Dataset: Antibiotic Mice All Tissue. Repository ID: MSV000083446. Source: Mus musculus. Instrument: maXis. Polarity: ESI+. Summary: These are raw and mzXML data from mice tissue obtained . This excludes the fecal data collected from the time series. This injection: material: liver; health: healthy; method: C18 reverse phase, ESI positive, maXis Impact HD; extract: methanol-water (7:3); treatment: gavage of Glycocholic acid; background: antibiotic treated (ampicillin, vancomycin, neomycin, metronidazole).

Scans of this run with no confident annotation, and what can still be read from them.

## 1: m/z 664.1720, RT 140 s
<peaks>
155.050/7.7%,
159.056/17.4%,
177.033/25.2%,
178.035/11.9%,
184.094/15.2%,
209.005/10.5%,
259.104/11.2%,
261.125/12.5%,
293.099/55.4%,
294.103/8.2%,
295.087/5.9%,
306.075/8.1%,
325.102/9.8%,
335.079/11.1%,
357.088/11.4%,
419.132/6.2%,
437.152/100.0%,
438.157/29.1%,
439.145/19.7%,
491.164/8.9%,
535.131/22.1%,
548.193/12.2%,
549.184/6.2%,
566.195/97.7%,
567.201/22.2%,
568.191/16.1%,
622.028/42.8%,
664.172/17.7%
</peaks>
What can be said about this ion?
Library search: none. No formula scored well. Losses from the precursor: H3PO4 to 566.195, C5H7NO3 to 535.131.

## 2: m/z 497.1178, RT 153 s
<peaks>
129.102/4.8% "C6H13N2O+",
130.052/6.5%,
136.062/100.0% "C5H6N5+",
137.060/11.2% "C8H9O2+",
159.057/4.0%,
175.056/4.2%,
177.033/15.6%,
213.123/3.3%,
243.044/4.1%,
259.109/5.7%,
293.097/6.5%,
306.077/3.2%,
335.085/5.6%,
348.069/16.2% "C10H15N5O7P+ loss of C8H7NO2",
428.031/12.4%,
437.153/11.3%,
438.148/3.1%
</peaks>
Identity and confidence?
Ion C18H22N6O9P+, likely [M+H]+ of C18H21N6O9P; structure open. This scan alone may not settle the call.
Structure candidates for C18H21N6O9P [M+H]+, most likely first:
- 2-Amino-3-hydroxy-4-methylbenzoyl-AMP, Cc1ccc(C(=O)OP(=O)(O)OCC2OC(n3cnc4c(N)ncnc43)C(O)C2O)c(N)c1O: 28%
- Cc1ncc(COP(=O)(O)OC2C(CO)OC(n3cnc4c(N)ncnc43)C2O)c(C=O)c1O: 4%
- none of these: 68%

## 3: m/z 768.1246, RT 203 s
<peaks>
84.082/6.9%,
136.063/15.7%,
157.133/5.5%,
159.054/6.6%,
167.095/4.8%,
186.089/4.5% "C5H17NO4P+",
191.009/4.5%,
219.020/5.4%,
226.155/7.9%,
242.109/5.1%,
243.101/5.1%,
253.119/5.8%,
261.125/100.0%,
262.131/11.8%,
263.125/7.5% "C11H15N6O2+",
327.132/4.5%,
330.056/5.2%,
332.065/5.8%,
340.200/4.9%,
343.132/5.5%,
428.037/28.7%,
568.205/4.9% "C19H36N7O9P2+ loss of C2HO7PS"
</peaks>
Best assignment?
Likely Coenzyme a, CC(C)(COP(=O)(O)OP(=O)(O)OCC1OC(n2cnc3c(N)ncnc32)C(O)C1OP(=O)(O)O)C(O)C(=O)NCCC(=O)NCCS (C21H36N7O16P3S, [M+H]+). Class: Purine nucleotides.
Structure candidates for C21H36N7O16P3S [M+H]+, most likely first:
- Coenzyme a, CC(C)(COP(=O)(O)OP(=O)(O)OCC1OC(n2cnc3c(N)ncnc32)C(O)C1OP(=O)(O)O)C(O)C(=O)NCCC(=O)NCCS: 89%
- none of these: 11%

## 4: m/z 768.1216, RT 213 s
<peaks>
99.058/4.5%,
101.072/4.8% "C4H9N2O+",
109.076/4.5% "C6H9N2+",
129.103/24.6% "C6H13N2O+",
132.081/5.4% "C9H10N+",
136.067/9.3%,
141.103/5.6% "C7H13N2O+",
183.079/5.2%,
183.147/7.7%,
187.083/4.6%,
187.110/5.0%,
188.138/4.8%,
203.103/4.7%,
211.148/5.6%,
226.123/6.9%,
227.055/4.8%,
235.120/5.2%,
240.135/9.4%,
243.116/8.7%,
244.130/10.3%,
259.167/5.5% "C13H19N6+",
261.127/100.0%,
262.093/4.9%,
262.133/4.5%,
263.129/7.2%,
272.159/5.2%,
287.139/6.8%,
428.034/16.4%
</peaks>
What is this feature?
[M+H]+ of C21H36N7O16P3S; best candidate, uncertain: Coenzyme a, CC(C)(COP(=O)(O)OP(=O)(O)OCC1OC(n2cnc3c(N)ncnc32)C(O)C1OP(=O)(O)O)C(O)C(=O)NCCC(=O)NCCS. Class: Purine nucleotides.
Structure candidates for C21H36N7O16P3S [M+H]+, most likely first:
- Coenzyme a, CC(C)(COP(=O)(O)OP(=O)(O)OCC1OC(n2cnc3c(N)ncnc32)C(O)C1OP(=O)(O)O)C(O)C(=O)NCCC(=O)NCCS: 69%
- CC(C)(COP(=O)(O)OP(=O)(O)OCC1OC(n2cnc3c(N)ncnc32)C(OP(=O)(O)O)C1O)C(O)C(=O)NCCC(=O)NCCS: 10%
- CC(C)(CC(O)C(=O)NCCC(=O)NCCS)OP(=O)(O)OP(=O)(O)OCC1OC(n2cnc3c(N)ncnc32)C(O)C1OP(=O)(O)O: 5%
- none of these: 16%

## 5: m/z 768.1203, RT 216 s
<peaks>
95.049/6.8%,
104.052/7.1% "C4H10NS+",
110.070/9.5%,
129.101/35.4%,
133.065/6.6%,
136.066/13.7%,
157.063/8.3% "C4H14O4P+",
158.032/6.9%,
159.062/10.7%,
169.091/6.8%,
185.087/21.5%,
186.076/6.5%,
203.100/8.3%,
214.091/8.2%,
216.121/8.0%,
221.062/6.3%,
222.095/9.7%,
261.128/100.0%,
262.129/37.4%,
263.108/6.9%,
313.187/8.5%,
341.096/14.2%,
343.168/8.1%,
352.122/7.1%,
410.027/7.0%,
428.048/17.1%,
496.320/6.5%,
622.712/6.5%
</peaks>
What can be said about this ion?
Likely Coenzyme a, CC(C)(COP(=O)(O)OP(=O)(O)OCC1OC(n2cnc3c(N)ncnc32)C(O)C1OP(=O)(O)O)C(O)C(=O)NCCC(=O)NCCS (C21H36N7O16P3S, [M+H]+). Class: Purine nucleotides.
Structure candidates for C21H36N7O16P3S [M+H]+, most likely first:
- Coenzyme a, CC(C)(COP(=O)(O)OP(=O)(O)OCC1OC(n2cnc3c(N)ncnc32)C(O)C1OP(=O)(O)O)C(O)C(=O)NCCC(=O)NCCS: 80%
- CC(C)(COP(=O)(O)OP(=O)(O)OCC1OC(n2cnc3c(N)ncnc32)C(OP(=O)(O)O)C1O)C(O)C(=O)NCCC(=O)NCCS: 7%
- CC(C)(CC(O)C(=O)NCCC(=O)NCCS)OP(=O)(O)OP(=O)(O)OCC1OC(n2cnc3c(N)ncnc32)C(O)C1OP(=O)(O)O: 5%
- none of these: 8%

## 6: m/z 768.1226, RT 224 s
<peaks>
115.093/5.5%,
131.088/6.5% "C7H15S+",
136.059/6.0%,
143.089/5.4% "C8H15S+",
204.084/7.4%,
224.110/6.4%,
252.136/8.9%,
261.066/9.0%,
261.124/100.0%,
262.133/12.1%,
341.100/6.9%,
345.187/9.1%,
373.158/8.0%,
428.039/23.1%,
468.159/5.4%,
544.312/6.4%,
574.287/6.4%,
732.404/6.0%,
764.427/5.4%
</peaks>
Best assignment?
Likely Coenzyme a, CC(C)(COP(=O)(O)OP(=O)(O)OCC1OC(n2cnc3c(N)ncnc32)C(O)C1OP(=O)(O)O)C(O)C(=O)NCCC(=O)NCCS (C21H36N7O16P3S, [M+H]+). Class: Purine nucleotides.
Structure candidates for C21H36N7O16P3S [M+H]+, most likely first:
- Coenzyme a, CC(C)(COP(=O)(O)OP(=O)(O)OCC1OC(n2cnc3c(N)ncnc32)C(O)C1OP(=O)(O)O)C(O)C(=O)NCCC(=O)NCCS: 82%
- CC(C)(COP(=O)(O)OP(=O)(O)OCC1OC(n2cnc3c(N)ncnc32)C(OP(=O)(O)O)C1O)C(O)C(=O)NCCC(=O)NCCS: 9%
- none of these: 9%

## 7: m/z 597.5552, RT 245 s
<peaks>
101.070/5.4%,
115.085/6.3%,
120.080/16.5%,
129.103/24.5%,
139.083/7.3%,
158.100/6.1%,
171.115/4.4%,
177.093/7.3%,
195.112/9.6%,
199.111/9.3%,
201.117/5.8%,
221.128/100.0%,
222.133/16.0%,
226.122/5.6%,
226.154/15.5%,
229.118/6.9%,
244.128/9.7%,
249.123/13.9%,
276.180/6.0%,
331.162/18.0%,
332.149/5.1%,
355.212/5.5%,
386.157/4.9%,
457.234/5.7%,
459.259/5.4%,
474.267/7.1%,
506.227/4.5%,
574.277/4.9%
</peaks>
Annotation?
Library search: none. Ranked ion formulas (unconfirmed): C36H73N2O4+, score 0.43. By mass alone: 129.103 C6H13N2O+, 120.080 C8H10N+, 101.070 C4H9N2O+.

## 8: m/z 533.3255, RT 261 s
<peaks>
126.021/100.0% "C2H8NO3S+",
133.100/7.8%,
145.102/11.6% "C11H13+",
147.116/13.2% "C11H15+",
149.130/11.1%,
159.116/17.1% "C12H15+",
161.130/28.5%,
171.116/8.2% "C13H15+",
175.110/9.8%,
177.127/8.6% "C12H17O+",
185.132/13.5% "C14H17+",
189.123/9.6% "C8H17N2O3+",
199.148/14.9% "C15H19+",
201.161/10.8%,
208.063/16.3% "C7H14NO4S+",
213.165/13.2% "C16H21+",
300.129/12.1%,
319.242/31.5%,
320.250/7.7%,
337.251/54.3% "C16H37N2O3S+ loss of C10H12O4",
338.263/12.6%,
339.261/9.1%,
355.263/38.1% "C24H35O2+ loss of C2H14N2O5S",
462.266/54.9% "C26H40NO4S+ loss of H9NO3",
463.264/20.3% "C25H39N2O4S+ loss of CH10O3",
480.277/52.1% "C26H42NO5S+ loss of 2 H2O + NH3",
481.277/25.3%,
518.224/10.3%
</peaks>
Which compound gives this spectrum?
[M+NH4]+ of C26H45NO7S; best candidate, uncertain: taurohyocholic acid, CC(CCC(=O)NCCS(=O)(=O)O)C1CCC2C3C(O)C(O)C4CC(O)CCC4(C)C3CCC12C. Class: Steroids and steroid derivatives.
Structure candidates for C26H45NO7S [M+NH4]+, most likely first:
- taurohyocholic acid, CC(CCC(=O)NCCS(=O)(=O)O)C1CCC2C3C(O)C(O)C4CC(O)CCC4(C)C3CCC12C: 66%
- CC(CCC(=O)NCCS(=O)(=O)O)C1CCC2C3(O)CCC4CC(O)CCC4(C)C3CC(O)C12C: 5%
- none of these: 29%

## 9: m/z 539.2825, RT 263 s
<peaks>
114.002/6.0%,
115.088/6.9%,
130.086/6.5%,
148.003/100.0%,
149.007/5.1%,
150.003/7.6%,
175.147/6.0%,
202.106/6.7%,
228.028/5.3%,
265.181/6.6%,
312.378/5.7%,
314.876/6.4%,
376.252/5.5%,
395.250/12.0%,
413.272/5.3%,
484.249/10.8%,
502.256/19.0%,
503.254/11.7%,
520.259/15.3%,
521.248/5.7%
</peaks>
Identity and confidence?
Ion formula probably C26H45NNaO7S+. The selected precursor is its M+1 isotope peak.

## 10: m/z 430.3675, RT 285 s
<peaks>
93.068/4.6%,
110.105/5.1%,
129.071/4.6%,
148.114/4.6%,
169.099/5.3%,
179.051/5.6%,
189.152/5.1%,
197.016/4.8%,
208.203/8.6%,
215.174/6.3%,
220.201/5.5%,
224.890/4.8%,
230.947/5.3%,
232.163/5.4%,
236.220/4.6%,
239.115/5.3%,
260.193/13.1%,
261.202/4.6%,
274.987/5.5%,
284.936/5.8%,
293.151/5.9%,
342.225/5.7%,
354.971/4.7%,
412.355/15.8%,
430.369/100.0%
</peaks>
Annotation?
Ion formula probably C28H48NO2+.

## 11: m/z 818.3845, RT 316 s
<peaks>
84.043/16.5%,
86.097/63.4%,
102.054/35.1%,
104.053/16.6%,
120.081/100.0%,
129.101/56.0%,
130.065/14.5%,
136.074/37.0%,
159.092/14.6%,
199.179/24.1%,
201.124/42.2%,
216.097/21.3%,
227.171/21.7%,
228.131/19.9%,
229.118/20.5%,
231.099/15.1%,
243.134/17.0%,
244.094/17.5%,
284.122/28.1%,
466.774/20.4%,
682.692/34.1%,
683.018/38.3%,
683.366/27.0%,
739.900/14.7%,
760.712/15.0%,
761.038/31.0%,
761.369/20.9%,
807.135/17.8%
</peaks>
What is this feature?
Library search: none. No formula scored well. By mass alone: 159.092 C10H11N2+, 130.065 C9H8N+, 120.081 C8H10N+, 102.054 C4H8NO2+, 86.097 C5H12N+.

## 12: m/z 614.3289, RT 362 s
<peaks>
80.050/5.7% "C5H6N+",
95.051/7.5%,
106.068/5.5%,
108.053/4.9%,
110.060/5.8% "C6H8NO+",
122.059/40.3% "C7H8NO+",
124.073/13.3% "C5H11NNaO+",
129.102/23.1%,
135.122/5.8%,
140.070/19.1% "C7H10NO2+",
152.068/18.9% "C6H11NNaO2+",
170.082/6.6% "C8H12NO3+",
188.091/65.5% "C8H14NO4+",
189.094/12.0%,
206.096/11.6% "C15H12N+",
220.040/8.7%,
294.070/10.4% "C12H15NaO7+•",
295.088/5.5%,
311.255/100.0% "C17H36NaO3+",
312.257/33.2%,
335.241/5.3%,
512.274/10.7% "C28H41NaO7+•",
530.280/8.2%,
532.286/6.2% "C27H43NNaO8+ loss of C5H6O",
557.163/16.1%,
558.162/7.4%,
578.304/7.4%,
598.142/5.5%
</peaks>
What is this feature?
Ion formula probably C32H49NNaO9+.
Structure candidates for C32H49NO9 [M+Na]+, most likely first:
- COCC(=O)C(C)CC(C)C=CC=CC=C(C)C(CC1CCC(C)C(O)(C(=O)C(=O)N2CCCCC2C(=O)O)O1)OC: 40%
- none of these: 60%

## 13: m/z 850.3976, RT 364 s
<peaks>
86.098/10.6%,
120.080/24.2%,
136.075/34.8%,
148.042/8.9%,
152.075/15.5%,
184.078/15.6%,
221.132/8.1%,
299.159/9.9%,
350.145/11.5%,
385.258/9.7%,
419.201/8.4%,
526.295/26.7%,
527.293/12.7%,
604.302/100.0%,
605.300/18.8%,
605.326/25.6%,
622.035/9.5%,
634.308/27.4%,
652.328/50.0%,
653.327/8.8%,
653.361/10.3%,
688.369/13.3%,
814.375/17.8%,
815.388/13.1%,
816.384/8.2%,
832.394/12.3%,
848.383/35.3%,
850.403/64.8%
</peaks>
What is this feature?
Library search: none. No formula scored well. Losses from the precursor: C12H20O10 to 526.295. By mass alone: 120.080 C8H10N+.

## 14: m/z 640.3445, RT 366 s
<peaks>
81.072/3.0%,
95.089/7.2%,
98.066/3.7%,
102.052/3.7%,
109.098/6.4%,
110.101/3.4%,
137.129/6.3%,
152.060/6.4%,
153.071/3.1%,
175.146/3.4%,
184.081/4.4%,
188.090/15.3%,
206.104/4.2%,
220.036/10.2%,
245.225/4.5%,
268.054/4.4%,
286.070/5.2%,
304.089/4.6%,
337.273/100.0% "C21H37O3+",
338.275/24.2%,
556.310/5.6%,
623.342/3.1%
</peaks>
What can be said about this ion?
The ion is C29H55NO12P+. Class: Glycerophospholipids. This scan alone may not settle the call.

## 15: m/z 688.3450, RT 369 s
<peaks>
105.069/3.9%,
107.086/4.1% "C8H11+",
119.085/3.7%,
129.070/3.8%,
131.086/3.5%,
133.104/3.7%,
152.070/3.8%,
188.091/9.8% "C8H14NO4+",
220.037/25.4% "C7H11NO5P+",
286.064/3.9%,
290.039/5.5%,
326.062/4.0%,
385.273/100.0% "C25H37O3+",
386.274/22.6%,
387.274/3.4%
</peaks>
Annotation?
Ion formula probably C33H55NO12P+.
Structure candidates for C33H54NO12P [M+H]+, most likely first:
- CCC=CCC=CCC=CCC=CCC=CCC=CCCC(=O)OC(CO)COP(=O)(O)OCCNCC1(O)OCC(O)C(O)C1O: 33%
- CCC=CCC=CCC=CCC=CCC=CCC=CCCC(=O)OCC(O)COP(=O)(O)OCCNCC1(O)OCC(O)C(O)C1O: 14%
- none of these: 53%

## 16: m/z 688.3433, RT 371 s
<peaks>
107.066/4.5%,
117.071/5.6%,
120.083/7.4%,
131.087/4.0%,
133.068/4.1%,
143.084/4.5%,
150.034/4.0%,
154.076/4.3%,
170.079/4.0%,
171.071/6.4%,
188.091/21.7%,
206.023/4.6%,
220.035/33.0%,
239.116/4.2%,
268.068/9.2%,
290.040/5.1%,
304.072/5.2% "C15H15NO4P+",
308.048/4.2%,
326.067/10.1% "C17H12NO6+",
332.154/4.3%,
385.271/100.0% "C18H42O6P+",
386.284/19.2%,
481.214/4.6%,
481.249/5.2%
</peaks>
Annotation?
Tentatively CCC=CCC=CCC=CCC=CCC=CCC=CCCC(=O)OC(CO)COP(=O)(O)OCCNCC1(O)OCC(O)C(O)C1O or a related isomer (C33H54NO12P, [M+H]+). This scan alone may not settle the call.
Structure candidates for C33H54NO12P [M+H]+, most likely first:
- CCC=CCC=CCC=CCC=CCC=CCC=CCCC(=O)OC(CO)COP(=O)(O)OCCNCC1(O)OCC(O)C(O)C1O: 27%
- CCC=CCC=CCC=CCC=CCC=CCC=CCCC(=O)OCC(O)COP(=O)(O)OCCNCC1(O)OCC(O)C(O)C1O: 24%
- none of these: 49%

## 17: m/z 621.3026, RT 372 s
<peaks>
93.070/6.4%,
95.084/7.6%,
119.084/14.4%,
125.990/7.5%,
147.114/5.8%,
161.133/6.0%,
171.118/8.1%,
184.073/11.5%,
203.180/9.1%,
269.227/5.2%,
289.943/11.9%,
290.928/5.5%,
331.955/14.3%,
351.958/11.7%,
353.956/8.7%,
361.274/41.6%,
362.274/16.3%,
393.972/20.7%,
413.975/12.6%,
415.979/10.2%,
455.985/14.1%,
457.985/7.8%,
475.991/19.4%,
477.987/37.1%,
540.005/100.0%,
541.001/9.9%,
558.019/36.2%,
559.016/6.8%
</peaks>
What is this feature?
The ion is C29H50O12P+. Much of the strong signal is not assigned to this ion.

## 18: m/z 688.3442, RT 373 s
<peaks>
106.065/5.8% "C7H8N+",
122.059/16.3% "C7H8NO+",
134.058/5.7%,
140.070/15.4% "C7H10NO2+",
152.070/32.6% "C8H10NO2+",
170.081/7.6% "C8H12NO3+",
188.091/68.0% "C8H14NO4+",
189.094/4.8%,
206.102/17.5% "C8H16NO5+",
220.036/16.5% "C11H8O5+•",
276.062/5.3% "C10H15NO6P+",
294.074/11.2% "C10H17NO7P+",
385.273/100.0%,
386.276/24.1%,
387.280/4.7%,
481.230/5.4%,
586.291/14.5% "C32H45NO7P+ loss of CH10O5",
587.299/6.0% "C29H48O10P+ loss of C4H7NO2",
604.301/42.7%,
605.306/12.7%,
606.310/3.7%,
634.316/6.6% "C33H49NO9P+ loss of 3 H2O",
652.324/6.6% "C33H51NO10P+ loss of 2 H2O"
</peaks>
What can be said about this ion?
Tentatively CCC=CCC=CCC=CCC=CCC=CCC=CCCC(=O)OC(CO)COP(=O)(O)OCCNCC1(O)OCC(O)C(O)C1O or a related isomer (C33H54NO12P, [M+H]+).
Structure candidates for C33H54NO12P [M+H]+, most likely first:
- CCC=CCC=CCC=CCC=CCC=CCC=CCCC(=O)OC(CO)COP(=O)(O)OCCNCC1(O)OCC(O)C(O)C1O: 37%
- CCC=CCC=CCC=CCC=CCC=CCC=CCCC(=O)OCC(O)COP(=O)(O)OCCNCC1(O)OCC(O)C(O)C1O: 33%
- none of these: 30%

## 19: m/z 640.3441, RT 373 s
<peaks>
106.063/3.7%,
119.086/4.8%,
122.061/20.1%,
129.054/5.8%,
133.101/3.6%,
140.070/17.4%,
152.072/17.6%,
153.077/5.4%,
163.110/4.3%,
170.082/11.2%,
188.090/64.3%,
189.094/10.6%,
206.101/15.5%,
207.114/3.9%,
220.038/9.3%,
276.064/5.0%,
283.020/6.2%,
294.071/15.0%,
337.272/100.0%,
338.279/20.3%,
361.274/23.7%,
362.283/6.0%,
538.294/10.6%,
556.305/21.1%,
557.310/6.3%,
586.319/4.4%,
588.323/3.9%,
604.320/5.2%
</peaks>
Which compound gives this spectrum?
The ion is C29H55NO12P+. This scan alone may not settle the call.
